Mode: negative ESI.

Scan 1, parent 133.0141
133.014:451[C4H5O5- (precursor)] 131.071:23 131.061:22 116.007:52 115.921:86 115.004:999[C4H3O4- loss of H2O] 99.926:98 89.024:165[C3H5O3- loss of CO2] 87.045:31 87.009:136[C3H3O3- loss of CH2O2] 80.965:508 72.993:107[C2HO3- loss of C2H4O2] 71.014:628[C3H3O2- loss of CH2O3] 59.014:36
Annotation: Ion formula C4H5O5-; adduct and structure open. A better scan would help confirm this. (p = 0.98) The spectrum may be mixed. Observed at 8 s. Energy setting: 30.

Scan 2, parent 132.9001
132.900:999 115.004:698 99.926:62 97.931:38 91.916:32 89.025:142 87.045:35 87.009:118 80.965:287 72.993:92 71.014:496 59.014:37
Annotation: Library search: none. No confident formula. The spectrum may be mixed. Observed at 12 s. Energy setting: 30.

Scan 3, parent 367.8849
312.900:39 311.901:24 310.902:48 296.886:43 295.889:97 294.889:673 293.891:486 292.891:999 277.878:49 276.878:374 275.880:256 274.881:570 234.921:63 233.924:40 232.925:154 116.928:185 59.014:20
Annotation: Likely inorganic or metal-containing ion. (p = 0.80). Observed at 20 s. Energy setting: 30.

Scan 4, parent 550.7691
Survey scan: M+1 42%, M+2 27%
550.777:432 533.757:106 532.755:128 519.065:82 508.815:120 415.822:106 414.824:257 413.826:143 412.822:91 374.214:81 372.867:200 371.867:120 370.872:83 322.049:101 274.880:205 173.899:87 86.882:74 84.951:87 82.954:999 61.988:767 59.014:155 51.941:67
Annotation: Likely inorganic or metal-containing ion. (p = 0.65). Observed at 33 s. Energy setting: 30.

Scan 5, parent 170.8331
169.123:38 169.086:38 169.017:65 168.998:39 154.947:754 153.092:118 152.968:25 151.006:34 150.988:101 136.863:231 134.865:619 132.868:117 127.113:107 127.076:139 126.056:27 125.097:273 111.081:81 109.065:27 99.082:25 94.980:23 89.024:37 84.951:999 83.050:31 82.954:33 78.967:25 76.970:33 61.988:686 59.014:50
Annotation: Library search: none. No confident formula. The spectrum may be mixed. Observed at 33 s. Energy setting: 30.

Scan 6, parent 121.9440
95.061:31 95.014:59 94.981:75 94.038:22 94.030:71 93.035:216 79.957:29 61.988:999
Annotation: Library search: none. No confident formula. Observed at 43 s. Energy setting: 30.

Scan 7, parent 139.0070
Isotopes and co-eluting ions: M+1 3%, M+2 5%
139.007:566[C3H7O4S- (precursor)] 136.892:315 136.863:36 108.022:28 96.960:999[HO4S- loss of C3H6] 94.981:120[CH3O3S- loss of C2H4O] 82.954:29 80.917:65 79.957:21 78.919:29 59.014:543[C2H3O2- loss of CH4O2S]
Annotation: C3H7O4S-; most likely C3H8O4S as [M-H]-. No structure assigned. (p = 0.87). Observed at 45 s. Energy setting: 30.

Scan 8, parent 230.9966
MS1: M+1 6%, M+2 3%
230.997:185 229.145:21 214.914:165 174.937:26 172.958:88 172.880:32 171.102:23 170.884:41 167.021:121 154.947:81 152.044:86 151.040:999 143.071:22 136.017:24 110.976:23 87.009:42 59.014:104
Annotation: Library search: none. Formula candidates: C8H7O6S- 0.80. If right, neutral C8H8O6S, [M-H]-. Under C8H7O6S-: assigned ions: 151.040 C8H7O3-, 87.009 C3H3O3-, 59.014 C2H3O2-. Mass differences fit SO3 to 151.040. Observed at 46 s. Energy setting: 30.

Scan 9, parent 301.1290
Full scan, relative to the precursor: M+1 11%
301.129:261[C14H21O7- (precursor)] 299.258:88 240.061:23 239.059:31 225.076:24 218.007:39 217.003:154 176.029:25 175.025:354[C6H7O6- loss of C8H14O] 174.992:47 149.009:21 143.108:154[C8H15O2- loss of C6H6O5] 128.035:379 124.991:30 115.004:166[C4H3O4- loss of C10H18O3] 113.024:25 101.025:23 99.045:38 99.009:22 96.993:279[C4HO3-] 96.960:26 92.928:34 87.009:41[C3H3O3-] 85.030:20 84.951:22 73.029:32 72.993:22 71.014:43[C3H3O2-] 68.998:104[C3HO2-] 60.017:31 59.014:999[C2H3O2-]
Annotation: Best ion formula, uncertain: C14H21O7-. (p = 0.66). Observed at 48 s. Energy setting: 30.

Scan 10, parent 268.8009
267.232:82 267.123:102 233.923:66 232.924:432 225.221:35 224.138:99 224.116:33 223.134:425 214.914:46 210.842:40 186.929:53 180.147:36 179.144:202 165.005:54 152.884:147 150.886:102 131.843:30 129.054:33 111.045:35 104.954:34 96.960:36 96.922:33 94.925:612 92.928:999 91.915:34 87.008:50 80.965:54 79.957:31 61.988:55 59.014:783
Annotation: Likely inorganic or metal-containing ion. A better scan would help confirm this. (p = 0.78) The spectrum may be mixed. Observed at 49 s. Energy setting: 30.

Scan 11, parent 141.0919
60.017:27 59.014:999[C2H3O2- loss of C6H10]
Annotation: C8H13O2-; most likely C8H14O2 as [M-H]-. No structure assigned. (p = 0.77) The spectrum may be mixed. Observed at 53 s. Energy setting: 30.
Possible structures for C8H14O2 [M-H]- (probability): 3-Hexenyl acetate, CCC=CCCOC(C)=O 9% | other 91%

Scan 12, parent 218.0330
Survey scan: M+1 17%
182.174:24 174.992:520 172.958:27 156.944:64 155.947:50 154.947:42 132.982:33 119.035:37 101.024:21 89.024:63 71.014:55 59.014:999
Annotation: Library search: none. No confident formula. By mass alone: 89.024 C3H5O3-, 71.014 C3H3O2-, 59.014 C2H3O2-. Observed at 58 s. Energy setting: 30.

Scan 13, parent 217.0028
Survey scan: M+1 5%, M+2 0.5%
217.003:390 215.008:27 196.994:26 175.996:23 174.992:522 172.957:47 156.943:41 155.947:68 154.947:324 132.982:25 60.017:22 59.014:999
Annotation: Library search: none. No confident formula. Mass differences fit C2H2O to 174.992. By mass alone: 59.014 C2H3O2-. Observed at 105 s. Energy setting: 30.

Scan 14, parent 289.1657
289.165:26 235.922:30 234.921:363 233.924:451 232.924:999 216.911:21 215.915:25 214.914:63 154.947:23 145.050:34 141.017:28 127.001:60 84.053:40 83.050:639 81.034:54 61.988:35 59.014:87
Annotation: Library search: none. No confident formula. By mass alone: 83.050 C5H7O-, 81.034 C5H5O-, 59.014 C2H3O2-. The spectrum may be mixed. Observed at 139 s. Energy setting: 30.

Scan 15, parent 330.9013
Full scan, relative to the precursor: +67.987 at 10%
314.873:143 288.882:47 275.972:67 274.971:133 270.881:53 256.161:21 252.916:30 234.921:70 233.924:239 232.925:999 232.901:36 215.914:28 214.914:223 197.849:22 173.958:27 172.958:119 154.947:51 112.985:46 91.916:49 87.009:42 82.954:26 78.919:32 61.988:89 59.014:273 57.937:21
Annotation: Likely inorganic or metal-containing ion. (p = 0.80). Observed at 139 s. Energy setting: 30.

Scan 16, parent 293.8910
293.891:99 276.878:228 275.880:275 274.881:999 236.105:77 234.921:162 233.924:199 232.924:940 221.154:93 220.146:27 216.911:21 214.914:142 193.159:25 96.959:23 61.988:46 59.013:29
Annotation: Likely inorganic or metal-containing ion. (p = 0.80). Observed at 184 s. Energy setting: 30.

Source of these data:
Sample origin: Homo sapiens
MS platform: Thermo Q Exactive Orbitrap
This injection: clinical group: treatment-resistant depression; material: blood serum; treatment: D; chromatography: Reversed phase; ACQUITY UPLC BEH C18 (50 x 2.1 mm, 1.7 µm); sample source: Blood serum
Data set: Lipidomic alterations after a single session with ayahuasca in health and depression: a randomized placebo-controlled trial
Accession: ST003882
